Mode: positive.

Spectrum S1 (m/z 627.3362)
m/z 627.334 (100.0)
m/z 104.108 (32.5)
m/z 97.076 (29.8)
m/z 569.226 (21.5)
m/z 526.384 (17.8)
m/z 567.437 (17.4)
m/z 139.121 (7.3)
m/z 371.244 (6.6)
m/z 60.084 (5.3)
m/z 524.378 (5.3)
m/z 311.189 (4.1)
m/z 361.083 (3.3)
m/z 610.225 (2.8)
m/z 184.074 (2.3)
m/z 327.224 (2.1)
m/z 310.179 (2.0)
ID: Fragments with one fitting formula: 104.108 C5H14NO+, 97.076 C5H9N2+. Possible markers: 104.108 (choline). RT = 2.2 min

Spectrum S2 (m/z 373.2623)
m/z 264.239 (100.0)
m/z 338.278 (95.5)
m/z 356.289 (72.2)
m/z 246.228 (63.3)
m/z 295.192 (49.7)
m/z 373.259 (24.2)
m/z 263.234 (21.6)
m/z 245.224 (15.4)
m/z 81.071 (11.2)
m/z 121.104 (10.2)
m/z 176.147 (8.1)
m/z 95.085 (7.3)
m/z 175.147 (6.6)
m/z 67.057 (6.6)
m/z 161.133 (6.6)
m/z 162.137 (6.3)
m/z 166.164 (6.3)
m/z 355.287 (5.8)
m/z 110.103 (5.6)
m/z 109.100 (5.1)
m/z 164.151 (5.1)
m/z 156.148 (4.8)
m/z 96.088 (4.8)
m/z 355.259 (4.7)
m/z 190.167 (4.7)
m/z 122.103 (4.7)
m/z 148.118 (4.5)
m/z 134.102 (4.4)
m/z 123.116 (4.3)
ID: Fragments with one fitting formula: 161.133 C12H17+, 95.085 C7H11+, 81.071 C6H9+. RT = 2.2 min

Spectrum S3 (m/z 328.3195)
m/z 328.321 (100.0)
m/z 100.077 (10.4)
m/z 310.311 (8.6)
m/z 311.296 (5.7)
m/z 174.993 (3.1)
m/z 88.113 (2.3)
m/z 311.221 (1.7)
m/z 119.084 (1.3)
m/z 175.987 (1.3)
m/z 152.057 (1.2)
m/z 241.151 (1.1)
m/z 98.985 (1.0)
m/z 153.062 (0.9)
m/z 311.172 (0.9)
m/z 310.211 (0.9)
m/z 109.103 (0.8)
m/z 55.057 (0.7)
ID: Ion formula probably C20H42NO2+. Confidence 0.76. RT = 2.5 min.
Fragment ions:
  88.113: C5H14N+
  100.077: C5H10NO+
  310.311: C20H40NO+ (H2O lost)
  311.296: C20H39O2+ (NH3 lost)
  328.321: C20H42NO2+ (precursor)

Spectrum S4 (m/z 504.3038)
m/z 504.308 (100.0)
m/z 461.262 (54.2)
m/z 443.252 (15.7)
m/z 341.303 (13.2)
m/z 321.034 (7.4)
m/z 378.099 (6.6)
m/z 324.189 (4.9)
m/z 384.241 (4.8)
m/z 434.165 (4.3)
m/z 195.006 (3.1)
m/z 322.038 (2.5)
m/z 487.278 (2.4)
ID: Ion formula probably C23H48NNaO7P+. A better scan would help confirm this. RT = 2.5 min

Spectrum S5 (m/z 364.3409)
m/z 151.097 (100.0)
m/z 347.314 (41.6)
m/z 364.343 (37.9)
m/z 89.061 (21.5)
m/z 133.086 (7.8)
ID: Likely 2-[2-(2-tetradecoxyethoxy)ethoxy]ethanol, CCCCCCCCCCCCCCOCCOCCOCCO or a close isomer (C20H42O4, [M+NH4]+). Likely class: Organooxygen compounds. Confidence 0.72. RT = 2.6 min.
Fragment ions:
  151.097: C6H15O4+
  347.314: C20H43O4+ (NH3 lost)
  364.343: C20H46NO4+ (precursor)
Chance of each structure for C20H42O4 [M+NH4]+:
  2-[2-(2-tetradecoxyethoxy)ethoxy]ethanol, CCCCCCCCCCCCCCOCCOCCOCCO 72%
  other 28%

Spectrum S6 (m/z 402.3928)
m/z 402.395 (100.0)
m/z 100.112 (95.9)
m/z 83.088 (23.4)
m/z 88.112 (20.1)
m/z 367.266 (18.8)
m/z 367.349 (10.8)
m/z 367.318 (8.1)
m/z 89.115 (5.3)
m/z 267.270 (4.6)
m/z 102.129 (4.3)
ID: Formula candidates: C24H52NO3+, score 0.20. Fragments with one fitting formula: 100.112 C6H14N+, 88.112 C5H14N+. RT = 2.8 min

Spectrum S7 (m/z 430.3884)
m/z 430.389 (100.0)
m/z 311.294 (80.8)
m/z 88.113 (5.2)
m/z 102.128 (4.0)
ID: Ion formula probably C25H52NO4+. A better scan would help confirm this. Confidence 0.89. RT = 2.8 min.
Fragment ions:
  88.113: C5H14N+
  102.128: C6H16N+
  311.294: C20H39O2+ (C5H13NO2 lost)
  430.389: C25H52NO4+ (precursor)

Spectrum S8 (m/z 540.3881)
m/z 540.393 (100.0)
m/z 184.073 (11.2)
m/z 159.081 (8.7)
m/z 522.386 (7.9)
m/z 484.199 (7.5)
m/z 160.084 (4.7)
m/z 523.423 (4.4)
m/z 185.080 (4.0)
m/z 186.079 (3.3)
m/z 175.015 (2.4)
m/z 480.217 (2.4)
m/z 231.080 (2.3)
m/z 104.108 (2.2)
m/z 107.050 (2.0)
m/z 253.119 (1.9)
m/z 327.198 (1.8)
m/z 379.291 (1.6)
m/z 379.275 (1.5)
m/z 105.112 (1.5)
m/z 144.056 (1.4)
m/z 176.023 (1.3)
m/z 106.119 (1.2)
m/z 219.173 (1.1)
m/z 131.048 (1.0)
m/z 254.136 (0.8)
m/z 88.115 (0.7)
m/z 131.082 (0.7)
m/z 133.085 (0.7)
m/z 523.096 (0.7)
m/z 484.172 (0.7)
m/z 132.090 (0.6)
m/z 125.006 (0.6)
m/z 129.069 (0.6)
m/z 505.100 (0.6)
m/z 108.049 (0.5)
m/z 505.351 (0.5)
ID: Fragments with one fitting formula: 107.050 C7H7O+, 104.108 C5H14NO+. Possible markers: 104.108 (choline). RT = 2.9 min

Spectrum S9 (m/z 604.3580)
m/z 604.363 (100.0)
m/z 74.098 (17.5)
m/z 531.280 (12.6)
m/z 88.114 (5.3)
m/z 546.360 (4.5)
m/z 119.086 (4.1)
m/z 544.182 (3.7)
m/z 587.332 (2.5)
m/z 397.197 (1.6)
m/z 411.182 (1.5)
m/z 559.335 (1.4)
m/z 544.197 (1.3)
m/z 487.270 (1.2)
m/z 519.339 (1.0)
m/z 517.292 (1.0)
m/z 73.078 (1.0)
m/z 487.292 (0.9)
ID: Mass differences fit NH3 to 587.332. Fragments with one fitting formula: 119.086 C9H11+. RT = 2.9 min

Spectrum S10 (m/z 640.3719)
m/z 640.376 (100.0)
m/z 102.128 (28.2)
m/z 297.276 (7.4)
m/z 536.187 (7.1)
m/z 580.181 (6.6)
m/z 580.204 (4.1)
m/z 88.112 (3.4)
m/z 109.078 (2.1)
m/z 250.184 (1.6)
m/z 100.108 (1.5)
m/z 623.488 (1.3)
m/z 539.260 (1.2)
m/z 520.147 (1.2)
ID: Fragments with one fitting formula: 102.128 C6H16N+, 88.112 C5H14N+. RT = 3.0 min

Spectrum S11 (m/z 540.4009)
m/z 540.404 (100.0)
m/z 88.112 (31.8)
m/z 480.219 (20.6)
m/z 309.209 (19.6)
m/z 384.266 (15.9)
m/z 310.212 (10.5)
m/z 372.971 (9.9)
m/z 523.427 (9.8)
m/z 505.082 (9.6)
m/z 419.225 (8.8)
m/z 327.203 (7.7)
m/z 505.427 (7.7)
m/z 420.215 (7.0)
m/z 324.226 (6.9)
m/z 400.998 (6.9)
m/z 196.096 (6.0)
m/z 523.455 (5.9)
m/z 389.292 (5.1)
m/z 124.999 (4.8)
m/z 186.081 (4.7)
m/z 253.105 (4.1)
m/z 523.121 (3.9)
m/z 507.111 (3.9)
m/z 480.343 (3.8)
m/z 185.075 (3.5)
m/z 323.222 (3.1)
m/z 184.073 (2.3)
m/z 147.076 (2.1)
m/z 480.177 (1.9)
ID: Fragments with one fitting formula: 147.076 C5H11N2O3+, 88.112 C5H14N+. RT = 3.1 min

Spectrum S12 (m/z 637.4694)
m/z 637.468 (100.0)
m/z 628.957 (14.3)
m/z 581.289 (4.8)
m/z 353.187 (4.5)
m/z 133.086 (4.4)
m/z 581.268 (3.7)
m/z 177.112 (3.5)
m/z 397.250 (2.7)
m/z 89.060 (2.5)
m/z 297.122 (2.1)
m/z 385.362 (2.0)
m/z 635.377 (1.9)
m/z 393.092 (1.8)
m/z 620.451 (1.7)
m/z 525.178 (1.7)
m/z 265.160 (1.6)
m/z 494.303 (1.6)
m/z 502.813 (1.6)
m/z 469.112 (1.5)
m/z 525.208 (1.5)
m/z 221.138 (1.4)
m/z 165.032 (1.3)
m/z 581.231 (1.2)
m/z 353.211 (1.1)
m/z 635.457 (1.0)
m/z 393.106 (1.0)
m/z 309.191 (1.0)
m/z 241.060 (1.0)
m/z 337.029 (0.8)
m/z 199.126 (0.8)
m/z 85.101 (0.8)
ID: Fragments with one fitting formula: 89.060 C4H9O2+, 85.101 C6H13+. Possible markers: 89.060 (polyethylene glycol unit). RT = 3.4 min

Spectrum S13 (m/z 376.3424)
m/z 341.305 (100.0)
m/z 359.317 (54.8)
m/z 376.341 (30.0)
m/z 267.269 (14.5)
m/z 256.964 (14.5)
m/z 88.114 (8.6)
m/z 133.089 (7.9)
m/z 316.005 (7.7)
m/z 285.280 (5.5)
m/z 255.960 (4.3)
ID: A weak lead: MG 18:0, C21H42O4, [M+NH4]+. Confidence 0.65. RT = 3.5 min.
Fragment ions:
  267.269: C18H35O+ (C3H11NO3 lost)
  285.280: C18H37O2+ (C3H9NO2 lost)
  341.305: C21H41O3+ (H2O + NH3 lost)
  359.317: C21H43O4+ (NH3 lost)
  376.341: C21H46NO4+ (precursor)

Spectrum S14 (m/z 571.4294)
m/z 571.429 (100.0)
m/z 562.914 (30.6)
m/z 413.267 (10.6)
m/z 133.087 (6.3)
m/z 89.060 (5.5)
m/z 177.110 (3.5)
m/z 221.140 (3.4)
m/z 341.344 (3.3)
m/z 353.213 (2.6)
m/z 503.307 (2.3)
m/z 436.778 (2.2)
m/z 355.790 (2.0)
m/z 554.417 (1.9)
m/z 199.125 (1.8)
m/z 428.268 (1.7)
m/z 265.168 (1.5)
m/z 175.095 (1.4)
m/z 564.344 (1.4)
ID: Fragments with one fitting formula: 133.087 C6H13O3+, 89.060 C4H9O2+. Possible markers: 133.087 (polyethylene glycol unit), 89.060 (polyethylene glycol unit). RT = 3.5 min

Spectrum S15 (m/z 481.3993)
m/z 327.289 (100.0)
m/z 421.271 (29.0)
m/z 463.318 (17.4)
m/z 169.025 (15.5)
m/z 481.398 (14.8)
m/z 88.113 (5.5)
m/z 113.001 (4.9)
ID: Formula candidates: C28H53N2O4+, score 0.24. Fragments with one fitting formula: 88.113 C5H14N+. RT = 3.7 min

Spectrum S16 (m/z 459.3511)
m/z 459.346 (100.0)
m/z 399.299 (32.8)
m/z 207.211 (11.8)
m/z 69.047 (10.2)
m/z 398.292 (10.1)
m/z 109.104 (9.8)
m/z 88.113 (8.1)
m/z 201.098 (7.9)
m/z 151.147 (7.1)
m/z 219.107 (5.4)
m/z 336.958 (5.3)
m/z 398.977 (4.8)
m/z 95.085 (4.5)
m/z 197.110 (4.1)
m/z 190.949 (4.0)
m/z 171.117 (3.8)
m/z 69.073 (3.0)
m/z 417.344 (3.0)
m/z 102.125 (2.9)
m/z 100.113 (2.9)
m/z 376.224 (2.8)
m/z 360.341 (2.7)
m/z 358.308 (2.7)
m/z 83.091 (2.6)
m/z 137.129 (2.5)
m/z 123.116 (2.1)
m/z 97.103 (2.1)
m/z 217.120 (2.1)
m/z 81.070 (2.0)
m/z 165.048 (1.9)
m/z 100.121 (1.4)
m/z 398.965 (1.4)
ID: Fragments with one fitting formula: 171.117 C13H15+, 123.116 C9H15+, 100.113 C6H14N+, 88.113 C5H14N+, 81.070 C6H9+. RT = 3.8 min

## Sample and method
Organism: Rattus norvegicus
Treatment: untrained control
Method: RP LC-QTOF
Strain: low responder to training (LRT)
Sex: Female
Material: plasma
Time: 106 week of age
Study: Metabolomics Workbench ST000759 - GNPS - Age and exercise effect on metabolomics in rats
